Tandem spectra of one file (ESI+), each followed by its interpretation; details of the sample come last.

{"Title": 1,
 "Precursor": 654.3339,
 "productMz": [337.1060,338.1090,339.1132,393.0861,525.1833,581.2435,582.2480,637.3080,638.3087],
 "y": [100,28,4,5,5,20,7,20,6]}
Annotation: Best ion formula, uncertain: C33H54NO8P2+. It comes off at 499 s.

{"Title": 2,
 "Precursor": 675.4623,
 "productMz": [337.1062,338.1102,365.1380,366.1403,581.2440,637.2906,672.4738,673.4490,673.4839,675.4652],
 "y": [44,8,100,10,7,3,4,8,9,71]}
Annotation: Best ion formula, uncertain: C34H68NaO11+. Another ion of the same compound would help confirm this. It comes off at 500 s.

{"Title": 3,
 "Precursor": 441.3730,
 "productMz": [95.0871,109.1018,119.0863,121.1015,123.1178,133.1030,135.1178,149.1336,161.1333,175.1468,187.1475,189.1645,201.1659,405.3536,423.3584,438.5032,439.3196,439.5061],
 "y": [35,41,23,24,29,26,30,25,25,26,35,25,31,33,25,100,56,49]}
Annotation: Likely formula C30H48O2 ([M+H]+, ion C30H49O2+). Confidence 0.80. It comes off at 502 s.
Peak formulas, by exact mass: 95.0871: C7H11+; 109.1018: C8H13+; 119.0863: C9H11+; 121.1015: C9H13+; 123.1178: C9H15+; 133.1030: C10H13+; 135.1178: C10H15+; 149.1336: C11H17+; 161.1333: C12H17+; 187.1475: C14H19+; 189.1645: C14H21+; 201.1659: C15H21+; 405.3536: C30H45+ (loss of 2 H2O)

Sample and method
Species: Homo sapiens
MS platform: maXis
Preparation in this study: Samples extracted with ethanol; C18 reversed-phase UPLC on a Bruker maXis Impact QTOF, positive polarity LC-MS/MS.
Clinical group: healthy late preterm infant
Material: feces
Method: C18 RP-UPLC maXis Impact positive mode
MassIVE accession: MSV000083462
